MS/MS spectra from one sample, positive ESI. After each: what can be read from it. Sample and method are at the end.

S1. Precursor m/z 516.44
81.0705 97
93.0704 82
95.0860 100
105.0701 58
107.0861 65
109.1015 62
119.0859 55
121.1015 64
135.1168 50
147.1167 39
By mass alone: 147.1167 C11H15+, 135.1168 C10H15+, 119.0859 C9H11+, 109.1015 C8H13+, 107.0861 C8H11+, 105.0701 C8H9+, 95.0860 C7H11+, 93.0704 C7H9+, 81.0705 C6H9+. RT = 8.4 min

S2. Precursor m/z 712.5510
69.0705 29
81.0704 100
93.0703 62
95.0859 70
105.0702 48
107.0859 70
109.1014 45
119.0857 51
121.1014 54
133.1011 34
By mass alone: 119.0857 C9H11+, 109.1014 C8H13+, 107.0859 C8H11+, 105.0702 C8H9+, 95.0859 C7H11+, 93.0703 C7H9+, 81.0704 C6H9+. RT = 8.5 min

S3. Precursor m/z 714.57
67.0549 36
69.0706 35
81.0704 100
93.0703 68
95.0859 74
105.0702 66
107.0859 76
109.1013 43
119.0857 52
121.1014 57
By mass alone: 119.0857 C9H11+, 109.1013 C8H13+, 107.0859 C8H11+, 105.0702 C8H9+, 95.0859 C7H11+, 93.0703 C7H9+, 81.0704 C6H9+. RT = 8.5 min

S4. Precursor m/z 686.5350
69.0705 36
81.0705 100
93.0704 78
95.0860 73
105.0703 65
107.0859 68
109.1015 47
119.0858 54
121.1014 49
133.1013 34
By mass alone: 119.0858 C9H11+, 109.1015 C8H13+, 107.0859 C8H11+, 105.0703 C8H9+, 95.0860 C7H11+, 93.0704 C7H9+, 81.0705 C6H9+. RT = 8.5 min

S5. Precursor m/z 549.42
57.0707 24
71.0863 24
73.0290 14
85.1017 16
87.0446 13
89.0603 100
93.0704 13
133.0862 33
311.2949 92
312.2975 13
By mass alone: 93.0704 C7H9+, 89.0603 C4H9O2+, 87.0446 C4H7O2+, 85.1017 C6H13+, 73.0290 C3H5O2+. Possible markers: 89.0603 (polyethylene glycol unit). RT = 8.5 min

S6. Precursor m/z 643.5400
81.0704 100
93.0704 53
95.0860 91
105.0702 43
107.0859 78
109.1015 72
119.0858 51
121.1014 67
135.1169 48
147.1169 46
By mass alone: 147.1169 C11H15+, 135.1169 C10H15+, 119.0858 C9H11+, 109.1015 C8H13+, 107.0859 C8H11+, 105.0702 C8H9+, 95.0860 C7H11+, 93.0704 C7H9+, 81.0704 C6H9+. RT = 8.7 min

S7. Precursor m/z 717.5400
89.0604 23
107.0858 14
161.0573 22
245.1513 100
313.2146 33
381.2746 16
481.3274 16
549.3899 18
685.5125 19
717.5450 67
By mass alone: 107.0858 C8H11+, 89.0604 C4H9O2+. Possible markers: 89.0604 (polyethylene glycol unit). RT = 8.7 min

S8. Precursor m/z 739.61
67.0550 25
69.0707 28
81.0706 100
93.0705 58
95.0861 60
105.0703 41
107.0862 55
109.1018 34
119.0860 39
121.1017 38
By mass alone: 119.0860 C9H11+, 109.1018 C8H13+, 107.0862 C8H11+, 105.0703 C8H9+, 95.0861 C7H11+, 93.0705 C7H9+. RT = 8.8 min

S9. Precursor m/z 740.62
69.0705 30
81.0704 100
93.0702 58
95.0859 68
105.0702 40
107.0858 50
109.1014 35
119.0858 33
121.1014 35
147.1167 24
By mass alone: 147.1167 C11H15+, 119.0858 C9H11+, 109.1014 C8H13+, 107.0858 C8H11+, 105.0702 C8H9+, 95.0859 C7H11+, 93.0702 C7H9+, 81.0704 C6H9+, 69.0705 C5H9+. RT = 8.8 min

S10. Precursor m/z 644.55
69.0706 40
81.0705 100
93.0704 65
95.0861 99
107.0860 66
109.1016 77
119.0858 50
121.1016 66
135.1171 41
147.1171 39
By mass alone: 147.1171 C11H15+, 135.1171 C10H15+, 119.0858 C9H11+, 109.1016 C8H13+, 107.0860 C8H11+, 95.0861 C7H11+, 93.0704 C7H9+, 81.0705 C6H9+. RT = 8.8 min

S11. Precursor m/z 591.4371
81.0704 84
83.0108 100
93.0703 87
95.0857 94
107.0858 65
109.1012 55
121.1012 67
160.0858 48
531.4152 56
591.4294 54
By mass alone: 109.1012 C8H13+, 107.0858 C8H11+, 95.0857 C7H11+, 93.0703 C7H9+, 81.0704 C6H9+. RT = 8.8 min

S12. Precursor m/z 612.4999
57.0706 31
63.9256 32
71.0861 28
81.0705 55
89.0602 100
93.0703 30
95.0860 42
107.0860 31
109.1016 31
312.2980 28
By mass alone: 109.1016 C8H13+, 107.0860 C8H11+, 95.0860 C7H11+, 93.0703 C7H9+, 89.0602 C4H9O2+, 81.0705 C6H9+, 71.0861 C5H11+. Possible markers: 89.0602 (polyethylene glycol unit). RT = 8.8 min

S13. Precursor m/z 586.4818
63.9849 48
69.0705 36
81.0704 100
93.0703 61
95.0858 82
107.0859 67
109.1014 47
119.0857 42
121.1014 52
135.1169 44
By mass alone: 135.1169 C10H15+, 119.0857 C9H11+, 109.1014 C8H13+, 107.0859 C8H11+, 95.0858 C7H11+, 93.0703 C7H9+, 81.0704 C6H9+. RT = 8.8 min

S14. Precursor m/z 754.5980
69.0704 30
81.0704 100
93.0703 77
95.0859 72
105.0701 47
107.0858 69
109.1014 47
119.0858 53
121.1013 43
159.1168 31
By mass alone: 159.1168 C12H15+, 119.0858 C9H11+, 109.1014 C8H13+, 107.0858 C8H11+, 105.0701 C8H9+, 95.0859 C7H11+, 93.0703 C7H9+, 81.0704 C6H9+, 69.0704 C5H9+. RT = 8.9 min

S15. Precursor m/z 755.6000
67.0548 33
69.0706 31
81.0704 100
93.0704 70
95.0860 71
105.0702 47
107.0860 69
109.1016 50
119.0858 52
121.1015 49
By mass alone: 119.0858 C9H11+, 109.1016 C8H13+, 107.0860 C8H11+, 105.0702 C8H9+, 95.0860 C7H11+, 93.0704 C7H9+, 81.0704 C6H9+, 67.0548 C5H7+. RT = 8.9 min

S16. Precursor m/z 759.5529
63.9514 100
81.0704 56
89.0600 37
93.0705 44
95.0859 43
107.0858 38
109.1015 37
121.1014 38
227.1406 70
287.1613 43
By mass alone: 109.1015 C8H13+, 107.0858 C8H11+, 95.0859 C7H11+, 93.0705 C7H9+, 89.0600 C4H9O2+, 81.0704 C6H9+. Possible markers: 89.0600 (polyethylene glycol unit). RT = 8.9 min

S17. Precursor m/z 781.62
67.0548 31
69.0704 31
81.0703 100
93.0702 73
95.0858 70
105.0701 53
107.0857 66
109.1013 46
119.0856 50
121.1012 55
By mass alone: 119.0856 C9H11+, 109.1013 C8H13+, 107.0857 C8H11+, 105.0701 C8H9+, 95.0858 C7H11+, 93.0702 C7H9+, 81.0703 C6H9+, 69.0704 C5H9+, 67.0548 C5H7+. RT = 8.9 min

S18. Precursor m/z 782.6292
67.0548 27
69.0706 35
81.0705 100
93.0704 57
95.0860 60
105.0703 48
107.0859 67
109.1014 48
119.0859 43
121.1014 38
By mass alone: 119.0859 C9H11+, 109.1014 C8H13+, 107.0859 C8H11+, 105.0703 C8H9+, 95.0860 C7H11+, 93.0704 C7H9+, 81.0705 C6H9+, 67.0548 C5H7+. RT = 9.0 min

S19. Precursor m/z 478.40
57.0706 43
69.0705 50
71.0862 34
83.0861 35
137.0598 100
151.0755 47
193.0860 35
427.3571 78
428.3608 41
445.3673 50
By mass alone: 83.0861 C6H11+. RT = 9.0 min

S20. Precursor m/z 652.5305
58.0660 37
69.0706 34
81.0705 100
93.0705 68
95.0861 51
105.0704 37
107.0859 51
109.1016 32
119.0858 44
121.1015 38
By mass alone: 119.0858 C9H11+, 109.1016 C8H13+, 107.0859 C8H11+, 105.0704 C8H9+, 95.0861 C7H11+, 93.0705 C7H9+. RT = 9.0 min

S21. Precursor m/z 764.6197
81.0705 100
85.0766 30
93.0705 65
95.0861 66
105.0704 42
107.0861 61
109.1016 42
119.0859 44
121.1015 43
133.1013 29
By mass alone: 119.0859 C9H11+, 109.1016 C8H13+, 107.0861 C8H11+, 105.0704 C8H9+, 95.0861 C7H11+, 93.0705 C7H9+, 85.0766 C4H9N2+, 81.0705 C6H9+. RT = 9.0 min

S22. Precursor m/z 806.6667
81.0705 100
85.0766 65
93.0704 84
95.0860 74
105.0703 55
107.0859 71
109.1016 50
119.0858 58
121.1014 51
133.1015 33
By mass alone: 119.0858 C9H11+, 109.1016 C8H13+, 107.0859 C8H11+, 105.0703 C8H9+, 95.0860 C7H11+, 93.0704 C7H9+, 85.0766 C4H9N2+, 81.0705 C6H9+. RT = 9.0 min

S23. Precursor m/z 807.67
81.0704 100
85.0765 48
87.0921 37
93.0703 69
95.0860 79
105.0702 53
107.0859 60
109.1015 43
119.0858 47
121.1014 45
By mass alone: 119.0858 C9H11+, 109.1015 C8H13+, 107.0859 C8H11+, 105.0702 C8H9+, 95.0860 C7H11+, 93.0703 C7H9+, 87.0921 C4H11N2+, 85.0765 C4H9N2+, 81.0704 C6H9+. RT = 9.1 min

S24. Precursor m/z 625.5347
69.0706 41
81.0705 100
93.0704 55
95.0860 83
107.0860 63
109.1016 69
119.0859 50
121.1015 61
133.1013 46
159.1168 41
By mass alone: 159.1168 C12H15+, 119.0859 C9H11+, 109.1016 C8H13+, 107.0860 C8H11+, 95.0860 C7H11+, 93.0704 C7H9+, 81.0705 C6H9+. RT = 9.1 min

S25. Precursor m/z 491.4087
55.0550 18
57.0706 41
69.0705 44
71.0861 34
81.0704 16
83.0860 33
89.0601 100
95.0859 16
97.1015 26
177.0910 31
By mass alone: 97.1015 C7H13+, 95.0859 C7H11+, 89.0601 C4H9O2+, 83.0860 C6H11+, 81.0704 C6H9+, 71.0861 C5H11+, 69.0705 C5H9+. Possible markers: 89.0601 (polyethylene glycol unit). RT = 9.2 min

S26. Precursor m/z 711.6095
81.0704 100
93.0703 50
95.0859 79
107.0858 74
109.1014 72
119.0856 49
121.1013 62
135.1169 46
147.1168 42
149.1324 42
By mass alone: 149.1324 C11H17+, 147.1168 C11H15+, 135.1169 C10H15+, 119.0856 C9H11+, 109.1014 C8H13+, 107.0858 C8H11+, 95.0859 C7H11+, 93.0703 C7H9+, 81.0704 C6H9+. RT = 9.2 min

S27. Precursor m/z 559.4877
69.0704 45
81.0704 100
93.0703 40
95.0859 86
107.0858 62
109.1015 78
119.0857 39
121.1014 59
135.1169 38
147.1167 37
By mass alone: 147.1167 C11H15+, 135.1169 C10H15+, 119.0857 C9H11+, 109.1015 C8H13+, 107.0858 C8H11+, 95.0859 C7H11+, 93.0703 C7H9+, 81.0704 C6H9+, 69.0704 C5H9+. RT = 9.3 min

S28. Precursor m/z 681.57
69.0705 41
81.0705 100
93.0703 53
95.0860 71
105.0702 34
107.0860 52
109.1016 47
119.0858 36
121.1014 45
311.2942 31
By mass alone: 119.0858 C9H11+, 109.1016 C8H13+, 107.0860 C8H11+, 105.0702 C8H9+, 95.0860 C7H11+, 93.0703 C7H9+, 81.0705 C6H9+. RT = 9.4 min

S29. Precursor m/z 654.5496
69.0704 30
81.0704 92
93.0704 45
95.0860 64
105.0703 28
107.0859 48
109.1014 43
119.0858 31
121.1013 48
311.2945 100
By mass alone: 119.0858 C9H11+, 109.1014 C8H13+, 107.0859 C8H11+, 105.0703 C8H9+, 95.0860 C7H11+, 93.0704 C7H9+, 81.0704 C6H9+, 69.0704 C5H9+. RT = 9.4 min

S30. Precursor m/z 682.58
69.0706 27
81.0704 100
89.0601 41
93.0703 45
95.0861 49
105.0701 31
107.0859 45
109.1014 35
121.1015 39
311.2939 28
By mass alone: 109.1014 C8H13+, 107.0859 C8H11+, 105.0701 C8H9+, 95.0861 C7H11+, 93.0703 C7H9+, 89.0601 C4H9O2+, 81.0704 C6H9+. Possible markers: 89.0601 (polyethylene glycol unit). RT = 9.4 min

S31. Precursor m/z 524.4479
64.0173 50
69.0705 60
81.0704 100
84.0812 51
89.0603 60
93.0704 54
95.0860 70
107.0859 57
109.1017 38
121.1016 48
By mass alone: 109.1017 C8H13+, 107.0859 C8H11+, 95.0860 C7H11+, 93.0704 C7H9+, 89.0603 C4H9O2+, 84.0812 C5H10N+, 81.0704 C6H9+, 69.0705 C5H9+. Possible markers: 89.0603 (polyethylene glycol unit), 84.0812 (lysine or pipecolate immonium). RT = 9.4 min

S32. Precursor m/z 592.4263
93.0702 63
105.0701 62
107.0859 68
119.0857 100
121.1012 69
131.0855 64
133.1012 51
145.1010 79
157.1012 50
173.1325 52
By mass alone: 173.1325 C13H17+, 157.1012 C12H13+, 145.1010 C11H13+, 131.0855 C10H11+, 119.0857 C9H11+, 107.0859 C8H11+, 105.0701 C8H9+, 93.0702 C7H9+. RT = 9.5 min

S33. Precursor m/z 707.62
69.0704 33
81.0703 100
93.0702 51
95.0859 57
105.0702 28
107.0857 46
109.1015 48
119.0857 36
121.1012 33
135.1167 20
By mass alone: 135.1167 C10H15+, 119.0857 C9H11+, 109.1015 C8H13+, 107.0857 C8H11+, 105.0702 C8H9+, 95.0859 C7H11+, 93.0702 C7H9+, 81.0703 C6H9+, 69.0704 C5H9+. RT = 9.6 min

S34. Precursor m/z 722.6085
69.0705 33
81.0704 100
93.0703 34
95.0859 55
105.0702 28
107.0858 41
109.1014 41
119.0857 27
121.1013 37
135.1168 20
By mass alone: 135.1168 C10H15+, 119.0857 C9H11+, 109.1014 C8H13+, 107.0858 C8H11+, 105.0702 C8H9+, 95.0859 C7H11+, 93.0703 C7H9+, 81.0704 C6H9+. RT = 10.1 min

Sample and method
Species: Euphorbiaceae
Acquired on: Q-Exactive Plus
Preparation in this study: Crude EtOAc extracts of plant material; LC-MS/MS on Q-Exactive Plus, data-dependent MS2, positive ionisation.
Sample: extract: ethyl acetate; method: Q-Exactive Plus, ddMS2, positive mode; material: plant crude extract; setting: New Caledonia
Dataset: New Caledonian Euphorbiaceae part2
